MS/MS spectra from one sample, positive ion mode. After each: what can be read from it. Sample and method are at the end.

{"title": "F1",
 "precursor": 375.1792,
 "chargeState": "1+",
 "peak_list": [[95.0857, 2.3, "C7H11+"], [145.1011, 2.3, "C11H13+"], [159.1169, 2.6, "C12H15+"], [171.1171, 2.7, "C13H15+"], [197.1325, 2.4, "C15H17+ (C4H11NaO6 lost)"], [209.1330, 2.4, "C16H17+ (C3H11NaO6 lost)"], [241.1583, 2.4, "C17H21O+ (C2H7NaO5 lost)"], [269.1536, 3.9, "C18H21O2+ (CH7NaO4 lost)"], [283.1696, 3.2, "C19H23O2+ (H5NaO4 lost)"], [297.1488, 2.3, "C19H21O3+ (H7NaO3 lost)"], [311.1643, 6.1], [311.2010, 2.3], [315.1599, 3.1, "C19H23O4+ (H5NaO2 lost)"], [329.1755, 4.2], [339.1595, 2.8], [357.1694, 10.2], [357.2076, 2.6], [375.1784, 100.0, "C19H28NaO6+ precursor"]]}
Result: Tentative composition C19H28NaO6+. Another ion of the same compound would help confirm this. Elutes at 7.4 min.

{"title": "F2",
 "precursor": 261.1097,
 "peak_list": [[107.0854, 5.9, "C8H11+ (C5H7NaO4 lost)"], [133.1013, 6.4, "C10H13+ (C3H5NaO4 lost)"], [145.1012, 6.2, "C11H13+ (C2H5NaO4 lost)"], [151.0759, 6.0, "C9H11O2+ (C4H7NaO2 lost)"], [157.1017, 7.3, "C12H13+ (CH5NaO4 lost)"], [159.1174, 10.4, "C12H15+ (CH3NaO4 lost)"], [173.0964, 7.5, "C12H13O+ (CH5NaO3 lost)"], [173.1325, 10.1], [187.1118, 6.3, "C13H15O+ (H3NaO3 lost)"], [187.1483, 7.0], [201.0909, 8.6, "C13H13O2+ (H5NaO2 lost)"], [201.1282, 12.7], [212.1372, 6.4], [215.1080, 10.1], [215.1434, 17.8], [243.1014, 6.6], [243.1379, 15.0], [261.1103, 100.0, "C13H18NaO4+ precursor"]]}
Result: C13H18NaO4+; most likely C13H18O4 as [M+Na]+. No structure assigned. Elutes at 7.4 min.

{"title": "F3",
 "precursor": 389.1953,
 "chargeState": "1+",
 "peak_list": [[93.0701, 8.9, "C7H9+"], [107.0859, 8.1, "C8H11+"], [119.0858, 9.3, "C9H11+"], [157.1012, 7.7, "C12H13+"], [269.1526, 9.0], [283.1686, 8.8, "C19H23O2+ (C3H6O4 lost)"], [297.1844, 8.2, "C20H25O2+ (C2H4O4 lost)"], [307.1699, 8.0, "C21H23O2+ (CH6O4 lost)"], [311.1646, 10.8, "C20H23O3+ (C2H6O3 lost)"], [325.1804, 16.7, "C21H25O3+ (CH2O2 + H2O lost)"], [329.1375, 7.6], [343.1543, 10.0, "C20H23O5+ (C2H6O lost)"], [343.1917, 17.1], [345.1671, 9.1], [353.1769, 13.4], [371.1463, 14.3], [371.1859, 31.3, "C22H27O5+ (H2O lost)"], [389.1955, 100.0, "C22H29O6+ precursor"]]}
Result: C22H29O6+; most likely C22H28O6 as [M+H]+. No structure assigned. Elutes at 7.5 min.

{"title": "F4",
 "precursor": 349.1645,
 "peak_list": [[107.0855, 19.3, "C8H11+"], [119.0855, 18.0, "C9H11+"], [133.1014, 17.9, "C10H13+"], [157.1016, 19.0, "C12H13+ (C7H12O6 lost)"], [159.1169, 20.0, "C12H15+ (C7H10O6 lost)"], [185.1327, 22.1, "C14H17+ (C5H8O6 lost)"], [197.1335, 18.7, "C15H17+ (C4H8O6 lost)"], [225.1272, 26.1, "C16H17O+ (C3H8O5 lost)"], [243.1381, 27.6, "C16H19O2+ (C3H6O4 lost)"], [257.1540, 24.0, "C17H21O2+ (C2H4O4 lost)"], [285.1490, 38.4, "C18H21O3+ (CH2O2 + H2O lost)"], [285.1852, 34.7], [303.1592, 34.1, "C18H23O4+ (CH2O2 lost)"], [313.1433, 24.6, "C19H21O4+ (2 H2O lost)"], [313.1800, 38.2], [331.1535, 55.2, "C19H23O5+ (H2O lost)"], [331.1916, 40.2], [349.1630, 100.0, "C19H25O6+ precursor"]]}
Result: C19H25O6+; most likely C19H24O6 as [M+H]+. No structure assigned. Elutes at 7.5 min.

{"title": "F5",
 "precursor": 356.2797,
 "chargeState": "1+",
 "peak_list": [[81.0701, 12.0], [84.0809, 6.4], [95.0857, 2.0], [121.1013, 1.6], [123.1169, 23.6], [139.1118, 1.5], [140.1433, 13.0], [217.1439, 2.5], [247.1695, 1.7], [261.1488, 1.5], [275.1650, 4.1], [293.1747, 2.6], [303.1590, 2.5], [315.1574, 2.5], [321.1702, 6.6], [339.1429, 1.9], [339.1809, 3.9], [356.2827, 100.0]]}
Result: Tentative formulas, best first: C20H38NO4+ (score 0.53, explains 55%). If C20H38NO4+: fragment formulas: 217.1439 C11H21O4+, 140.1433 C9H18N+, 139.1118 C9H15O+, 123.1169 C9H15+, 121.1013 C9H13+, 95.0857 C7H11+, 84.0809 C5H10N+, 81.0701 C6H9+. Elutes at 7.7 min.

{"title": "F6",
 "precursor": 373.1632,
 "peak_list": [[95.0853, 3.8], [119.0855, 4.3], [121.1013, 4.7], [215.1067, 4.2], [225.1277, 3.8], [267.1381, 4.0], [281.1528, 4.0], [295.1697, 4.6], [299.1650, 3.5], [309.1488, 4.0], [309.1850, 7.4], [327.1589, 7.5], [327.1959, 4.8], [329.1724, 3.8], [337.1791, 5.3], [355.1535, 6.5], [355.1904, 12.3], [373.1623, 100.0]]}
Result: Precursor loses H2O to 355.1535, CO2 to 329.1724, CH2O2 to 327.1589. Low-mass fragments fit 121.1013 C9H13+, 119.0855 C9H11+, 95.0853 C7H11+. Elutes at 7.7 min.

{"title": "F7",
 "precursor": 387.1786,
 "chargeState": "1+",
 "peak_list": [[81.0701, 6.3, "C6H9+"], [85.1014, 4.2, "C6H13+"], [93.0700, 6.1, "C7H9+"], [95.0856, 9.2, "C7H11+"], [107.0856, 6.9, "C8H11+"], [109.1013, 4.9, "C8H13+"], [113.0960, 6.4, "C7H13O+"], [121.1013, 7.8, "C9H13+"], [133.1011, 4.9, "C10H13+"], [139.1121, 4.5, "C9H15O+"], [147.1169, 4.5, "C11H15+"], [277.2170, 12.4], [295.2267, 5.2], [323.2002, 3.8], [341.1753, 5.8], [369.1665, 10.5, "C20H26NaO5+ (H2O lost)"], [369.2095, 7.4], [387.1786, 100.0, "C20H28NaO6+ precursor"]]}
Result: C20H28NaO6+; most likely C20H28O6 as [M+Na]+. No structure assigned. Elutes at 7.7 min.

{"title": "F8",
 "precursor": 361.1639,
 "peak_list": [[107.0855, 7.3, "C8H11+"], [119.0856, 7.3, "C9H11+"], [157.1012, 7.5, "C12H13+"], [159.1170, 7.5, "C12H15+"], [185.1325, 6.7, "C14H17+ (C6H8O6 lost)"], [187.1117, 8.2, "C13H15O+ (C7H10O5 lost)"], [197.1329, 7.7, "C15H17+ (C5H8O6 lost)"], [269.1537, 12.6, "C18H21O2+ (C2H4O4 lost)"], [283.1693, 8.6, "C19H23O2+ (CH2O4 lost)"], [297.1494, 11.3, "C19H21O3+ (CH2O2 + H2O lost)"], [297.1856, 9.3], [301.1432, 8.1, "C18H21O4+ (C2H4O2 lost)"], [315.1583, 16.1, "C19H23O4+ (CH2O2 lost)"], [315.1953, 8.1], [325.1805, 10.3], [343.1537, 22.9, "C20H23O5+ (H2O lost)"], [343.1906, 17.6], [361.1626, 100.0, "C20H25O6+ precursor"]]}
Result: C20H25O6+; most likely C20H24O6 as [M+H]+. No structure assigned. Elutes at 7.7 min.

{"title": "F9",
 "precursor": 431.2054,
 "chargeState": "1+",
 "peak_list": [[81.0701, 10.7, "C6H9+"], [105.0701, 10.4, "C8H9+"], [107.0854, 8.4, "C8H11+"], [109.0655, 9.3, "C7H9O+"], [119.0859, 10.9, "C9H11+"], [121.1014, 8.7, "C9H13+"], [123.0803, 8.6, "C8H11O+"], [133.1012, 8.9, "C10H13+"], [145.1013, 8.7, "C11H13+"], [159.1173, 10.8, "C12H15+"], [187.0753, 7.8, "C12H11O2+"], [187.1109, 8.7, "C13H15O+"], [367.1907, 8.5, "C23H27O4+ (CH2O2 + H2O lost)"], [369.2054, 8.6, "C23H29O4+ (CH2O3 lost)"], [385.2003, 11.3, "C23H29O5+ (CH2O2 lost)"], [413.1938, 20.9], [413.2393, 8.3], [431.2071, 100.0, "C24H31O7+ precursor"]]}
Result: C24H31O7+; most likely C24H30O7 as [M+H]+. No structure assigned. A better scan would help confirm this. Elutes at 7.7 min.
Candidates for C24H30O7 [M+H]+, with the chance of each: 12% Terretonin C, C=C1CC2(O)C3(C)CCC(=O)C(C)(C)C3=C(O)C(=O)C2(C)C2C(=O)OC(C)C(=O)C12C; 9% CC1OC2OC(=O)C3(C)CC4=C(CO)C5=C(CCC4(C)C(C1=O)C23)C(C)(C)OC(=O)C5; 79% none of these

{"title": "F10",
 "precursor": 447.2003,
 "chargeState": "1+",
 "peak_list": [[93.0698, 8.8, "C7H9+"], [95.0858, 11.2, "C7H11+"], [123.0804, 9.3, "C8H11O+"], [143.0859, 8.9, "C11H11+"], [149.0965, 9.9, "C10H13O+"], [159.0803, 8.6, "C11H11O+"], [183.1167, 8.7, "C14H15+"], [185.1320, 10.0, "C14H17+"], [203.1062, 8.6, "C13H15O2+"], [243.1370, 11.0], [283.1707, 9.7], [365.2130, 9.7], [387.1793, 8.7, "C22H27O6+ (C2H4O2 lost)"], [393.2084, 9.1], [411.1748, 11.6], [429.1827, 10.2], [429.2289, 15.6], [447.2008, 100.0, "C24H31O8+ precursor"]]}
Result: C24H31O8+; most likely C24H30O8 as [M+H]+. No structure assigned. A better scan would help confirm this. Elutes at 7.8 min.

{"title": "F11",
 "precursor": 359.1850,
 "peak_list": [[93.0700, 8.6, "C7H9+"], [95.0493, 9.5, "C6H7O+"], [107.0857, 9.1, "C8H11+"], [109.0647, 13.7, "C7H9O+"], [121.1012, 9.1, "C9H13+"], [123.0805, 14.4, "C8H11O+"], [131.0859, 9.7, "C10H11+"], [157.1012, 9.9, "C12H13+"], [169.1021, 8.2, "C13H13+ (C8H14O5 lost)"], [171.1165, 9.3, "C13H15+ (C8H12O5 lost)"], [183.1169, 8.3, "C14H15+ (C7H12O5 lost)"], [291.1952, 25.7], [295.1699, 9.1, "C20H23O2+ (CH2O2 + H2O lost)"], [299.1644, 9.3, "C19H23O3+ (C2H4O2 lost)"], [313.1797, 12.7, "C20H25O3+ (CH2O2 lost)"], [341.1377, 11.3], [341.1761, 23.6], [359.1841, 100.0, "C21H27O5+ precursor"]]}
Result: Composition C21H27O5+; not identified further. A better scan would help confirm this. Elutes at 7.8 min.
Candidates for C21H26O5 [M+H]+, with the chance of each: 7% CC(C)C12CC1C1OC13C1(C)CCC4=C(COC4=O)C1CC1OC13C2O; 6% CC1CC2(C)C(CC3OC34C(=O)C(C(C)C)CC3OC324)C2=C1C(=O)OC2; 4% C=C1OC2C=C1CCC1OC1(C)CCC1C(=C)C(=O)OC1C1OC1(C)C2; 4% CC(C)C12OC1C1OC13C1(C)CCC4=C(COC4=O)C1CC1CC13C2O; 3% CC(C)C1CC2OC23C2(C)CCC4=C(COC4=O)C2CC2OC23C12CO2; 76% none of these

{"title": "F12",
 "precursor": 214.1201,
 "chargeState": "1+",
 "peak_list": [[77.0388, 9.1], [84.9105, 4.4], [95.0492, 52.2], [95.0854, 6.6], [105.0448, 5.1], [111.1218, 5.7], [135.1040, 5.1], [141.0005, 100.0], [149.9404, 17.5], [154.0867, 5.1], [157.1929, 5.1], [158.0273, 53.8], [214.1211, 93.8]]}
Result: Composition C12H17NNaO+; not identified further. Another ion of the same compound would help confirm this. Some main peaks are unassigned, so the spectrum may be mixed. Elutes at 7.8 min.

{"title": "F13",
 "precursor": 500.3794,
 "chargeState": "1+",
 "peak_list": [[87.0443, 8.5, "C4H7O2+"], [89.0598, 6.8, "C4H9O2+ (piece *COC(C)CO)"], [97.0648, 3.7], [101.0961, 6.9, "C6H13O+"], [115.0758, 16.5, "C6H11O2+"], [117.0910, 100.0, "C6H13O2+"], [175.1327, 38.7, "C9H19O3+"], [233.1743, 15.3, "C12H25O4+"], [247.1357, 3.4], [251.1844, 3.3], [291.2160, 3.0], [447.3444, 3.2], [459.2012, 6.1], [461.6951, 3.1], [462.7968, 3.1], [483.3508, 5.7]]}
Result: [M+NH4]+ of C24H50O9, probably PPG (8), CC(O)COC(C)COC(C)COC(C)COC(C)COC(C)COC(C)COC(C)CO. Likely class: Organooxygen compounds. Elutes at 7.9 min.
Candidates for C24H50O9 [M+NH4]+, with the chance of each: 75% PPG (8), CC(O)COC(C)COC(C)COC(C)COC(C)COC(C)COC(C)COC(C)CO; 5% OCCCOCCCOCCCOCCCOCCCOCCCOCCCOCCCO; 4% CC(O)COC(C)COC(C)COC(C)COCC(C)OCC(C)OCC(C)OCC(C)O; 16% none of these

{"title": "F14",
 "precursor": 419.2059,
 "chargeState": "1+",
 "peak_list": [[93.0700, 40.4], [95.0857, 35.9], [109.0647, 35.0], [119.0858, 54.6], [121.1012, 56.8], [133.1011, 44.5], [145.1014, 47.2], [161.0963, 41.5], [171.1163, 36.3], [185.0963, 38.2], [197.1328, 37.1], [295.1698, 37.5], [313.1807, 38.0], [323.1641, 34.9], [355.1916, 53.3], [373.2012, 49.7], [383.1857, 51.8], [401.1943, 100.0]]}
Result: Precursor loses 2 H2O to 383.1857, CH2O2 to 373.2012. Low-mass fragments fit 145.1014 C11H13+, 133.1011 C10H13+, 121.1012 C9H13+, 119.0858 C9H11+, 109.0647 C7H9O+, 95.0857 C7H11+, 93.0700 C7H9+. Elutes at 7.9 min.

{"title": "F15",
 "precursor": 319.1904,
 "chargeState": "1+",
 "peak_list": [[107.0855, 38.6, "C8H11+"], [133.1015, 29.0, "C10H13+ (C9H14O4 lost)"], [157.1013, 30.2, "C12H13+ (C7H14O4 lost)"], [159.1167, 34.1, "C12H15+ (C7H12O4 lost)"], [171.1168, 54.5, "C13H15+ (C6H12O4 lost)"], [173.0959, 30.1, "C12H13O+ (C7H14O3 lost)"], [185.1322, 40.8, "C14H17+ (C5H10O4 lost)"], [213.1278, 35.8, "C15H17O+ (C4H10O3 lost)"], [217.1226, 33.3, "C14H17O2+ (C5H10O2 lost)"], [227.1441, 28.7, "C16H19O+ (C3H8O3 lost)"], [245.1536, 29.7, "C16H21O2+ (C3H6O2 lost)"], [255.1384, 43.6, "C17H19O2+ (C2H8O2 lost)"], [273.1487, 62.4, "C17H21O3+ (C2H6O lost)"], [273.1850, 42.2, "C18H25O2+ (CH2O2 lost)"], [283.1694, 45.4, "C19H23O2+ (2 H2O lost)"], [301.1438, 90.2], [301.1801, 68.4, "C19H25O3+ (H2O lost)"], [319.1903, 100.0, "C19H27O4+ precursor"]]}
Result: Composition C19H27O4+; not identified further. Elutes at 7.9 min.

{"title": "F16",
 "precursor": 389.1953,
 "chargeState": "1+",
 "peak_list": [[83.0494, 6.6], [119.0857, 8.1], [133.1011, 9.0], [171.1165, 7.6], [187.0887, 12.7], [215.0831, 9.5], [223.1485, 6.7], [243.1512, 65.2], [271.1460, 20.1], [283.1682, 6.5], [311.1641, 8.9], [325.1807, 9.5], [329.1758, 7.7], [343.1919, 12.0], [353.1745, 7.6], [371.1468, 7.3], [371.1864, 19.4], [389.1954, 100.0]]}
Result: C22H29O6+; most likely C22H28O6 as [M+H]+. No structure assigned. Elutes at 8.0 min.

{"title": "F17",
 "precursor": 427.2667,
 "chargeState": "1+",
 "peak_list": [[83.0494, 0.8, "C5H7O+"], [95.0854, 0.8, "C7H11+"], [101.0598, 18.4, "C5H9O2+"], [102.0630, 5.8], [107.0853, 0.8, "C8H11+"], [109.1013, 0.8, "C8H13+"], [119.0862, 0.8, "C9H11+"], [121.1011, 0.7], [133.1009, 0.9, "C10H13+"], [149.0966, 0.9, "C10H13O+"], [173.0959, 0.7], [197.1327, 0.7], [199.1118, 0.8, "C14H15O+"], [221.1317, 1.0, "C17H17+"], [288.0625, 0.7], [386.1604, 0.7], [409.2051, 0.8], [427.2660, 100.0, "C21H40NaO7+ precursor"]]}
Result: C21H40NaO7+; most likely C21H40O7 as [M+Na]+. No structure assigned. Likely class: Fatty Acyls. Another ion of the same compound would help confirm this. Elutes at 8.0 min.

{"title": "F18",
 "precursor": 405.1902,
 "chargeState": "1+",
 "peak_list": [[81.0700, 18.0, "C6H9+"], [93.0700, 14.6, "C7H9+"], [95.0854, 28.2, "C7H11+"], [107.0856, 13.1, "C8H11+"], [109.1012, 11.2, "C8H13+"], [113.0963, 16.1, "C7H13O+"], [119.0858, 15.8, "C9H11+"], [121.1013, 19.8, "C9H13+"], [133.1013, 12.3, "C10H13+"], [145.1012, 11.7, "C11H13+"], [147.1172, 16.7, "C11H15+"], [151.1120, 14.8, "C10H15O+"], [165.1280, 18.9, "C11H17O+"], [277.2164, 74.0], [295.2276, 11.2], [369.2645, 15.4], [387.1767, 20.9], [405.1896, 100.0, "C22H29O7+ precursor"]]}
Result: C22H29O7+; most likely C22H28O7 as [M+H]+. No structure assigned. Elutes at 8.1 min.

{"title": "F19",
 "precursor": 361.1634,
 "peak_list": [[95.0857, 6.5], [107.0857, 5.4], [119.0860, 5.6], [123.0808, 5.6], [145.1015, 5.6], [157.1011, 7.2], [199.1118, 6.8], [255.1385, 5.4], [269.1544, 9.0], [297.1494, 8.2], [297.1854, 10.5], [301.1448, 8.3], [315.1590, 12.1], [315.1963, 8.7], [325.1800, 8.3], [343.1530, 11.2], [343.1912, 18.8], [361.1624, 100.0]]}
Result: Precursor loses H2O to 343.1530, CH2O2 to 315.1590, C6H10O5 to 199.1118. Low-mass fragments fit 157.1011 C12H13+, 145.1015 C11H13+, 123.0808 C8H11O+, 119.0860 C9H11+, 107.0857 C8H11+, 95.0857 C7H11+. Elutes at 8.1 min.

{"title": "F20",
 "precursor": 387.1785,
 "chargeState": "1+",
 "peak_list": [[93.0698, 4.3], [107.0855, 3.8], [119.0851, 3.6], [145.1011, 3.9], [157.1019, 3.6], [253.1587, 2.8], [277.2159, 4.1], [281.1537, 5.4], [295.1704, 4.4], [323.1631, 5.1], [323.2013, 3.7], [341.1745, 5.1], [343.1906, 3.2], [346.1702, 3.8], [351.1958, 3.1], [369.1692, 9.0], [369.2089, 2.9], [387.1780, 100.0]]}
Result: Precursor loses H2O to 369.1692, CH2O2 + H2O to 323.1631. Low-mass fragments fit 145.1011 C11H13+, 107.0855 C8H11+, 93.0698 C7H9+. Elutes at 8.1 min.

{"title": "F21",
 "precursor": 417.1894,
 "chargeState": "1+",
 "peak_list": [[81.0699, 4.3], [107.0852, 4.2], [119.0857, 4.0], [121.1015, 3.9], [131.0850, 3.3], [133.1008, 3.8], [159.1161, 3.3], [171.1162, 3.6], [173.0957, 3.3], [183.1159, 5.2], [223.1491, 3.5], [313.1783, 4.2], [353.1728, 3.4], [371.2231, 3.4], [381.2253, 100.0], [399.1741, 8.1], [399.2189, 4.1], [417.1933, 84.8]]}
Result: Tentative composition C23H29O7+. A better scan would help confirm this. Some main peaks are unassigned, so the spectrum may be mixed. Elutes at 8.1 min.

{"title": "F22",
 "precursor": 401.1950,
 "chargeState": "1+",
 "peak_list": [[95.0856, 6.4, "C7H11+"], [107.0855, 6.6, "C8H11+"], [109.1011, 5.1, "C8H13+"], [119.0858, 6.2, "C9H11+"], [133.1011, 5.9, "C10H13+"], [173.0960, 6.6, "C12H13O+"], [281.1536, 5.4, "C19H21O2+ (C4H8O4 lost)"], [295.1693, 5.5, "C20H23O2+ (C3H6O4 lost)"], [323.1655, 6.2], [327.1583, 4.9, "C20H23O4+ (C3H6O2 lost)"], [337.1800, 7.2, "C22H25O3+ (CH2O2 + H2O lost)"], [355.1536, 7.1, "C21H23O5+ (C2H6O lost)"], [360.1494, 6.4], [360.1884, 5.1], [365.2152, 5.3], [383.1435, 6.2], [383.1840, 14.9], [401.1947, 100.0, "C23H29O6+ precursor"]]}
Result: Tentative composition C23H29O6+. A better scan would help confirm this. Elutes at 8.1 min.
Candidates for C23H28O6 [M+H]+, with the chance of each: 26% CC12CCC(=O)C=C1CC(C(=O)O)C1C3CCC4(CCC(=O)O4)C3(C)CC3OC312; 5% CC12CC3OC34C(C3CC5(CC(=O)CCC54C)OC3=O)C1CCC21CCC(=O)O1; 4% CC12CCC(=O)C=C1CC(C(=O)O)C1C2C(=O)CC2(C)C1CCC21CCC(=O)O1; 3% CC12CCC(=O)C=C1C(O)C1C(=O)OC23CCC2(C)C(CCC24CCC(=O)O4)C13; 62% none of these

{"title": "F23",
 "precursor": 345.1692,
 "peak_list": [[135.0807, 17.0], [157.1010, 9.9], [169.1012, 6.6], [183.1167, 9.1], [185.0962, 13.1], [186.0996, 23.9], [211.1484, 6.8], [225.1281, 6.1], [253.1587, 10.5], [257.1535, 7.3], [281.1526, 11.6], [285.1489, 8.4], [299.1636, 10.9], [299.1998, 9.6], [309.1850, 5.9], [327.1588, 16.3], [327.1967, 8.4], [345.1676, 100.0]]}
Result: Precursor loses H2O to 327.1588, CH2O2 to 299.1636, CH2O2 + H2O to 281.1526, C6H10O5 to 183.1167. Low-mass fragments fit 169.1012 C13H13+, 157.1010 C12H13+, 135.0807 C9H11O+. Elutes at 8.2 min.

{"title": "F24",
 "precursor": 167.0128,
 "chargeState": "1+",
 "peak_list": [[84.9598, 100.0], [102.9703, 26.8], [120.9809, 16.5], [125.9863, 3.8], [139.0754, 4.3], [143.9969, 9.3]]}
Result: Reads as inorganic or metal-containing ion. Elutes at 8.2 min.

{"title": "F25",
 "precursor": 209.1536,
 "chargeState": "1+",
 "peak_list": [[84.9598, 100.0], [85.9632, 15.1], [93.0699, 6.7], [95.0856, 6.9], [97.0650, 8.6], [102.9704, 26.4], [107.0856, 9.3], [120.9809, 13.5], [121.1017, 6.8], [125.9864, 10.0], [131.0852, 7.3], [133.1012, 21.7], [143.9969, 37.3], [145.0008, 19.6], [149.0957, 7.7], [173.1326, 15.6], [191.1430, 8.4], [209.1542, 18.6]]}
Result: Composition C13H21O2+; not identified further. A better scan would help confirm this. Some main peaks are unassigned, so the spectrum may be mixed. Elutes at 8.2 min.

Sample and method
Source given for the study: environmental samples
MS platform: Q Exactive
Study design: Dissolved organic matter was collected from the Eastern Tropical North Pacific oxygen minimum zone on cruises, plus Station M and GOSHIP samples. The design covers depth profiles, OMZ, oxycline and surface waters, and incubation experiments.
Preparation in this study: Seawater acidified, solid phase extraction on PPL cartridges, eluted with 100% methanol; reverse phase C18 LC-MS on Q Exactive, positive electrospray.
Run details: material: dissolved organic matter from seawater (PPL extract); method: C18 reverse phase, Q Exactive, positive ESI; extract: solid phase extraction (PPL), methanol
Dataset: Lab ETNP 2017 and 2018
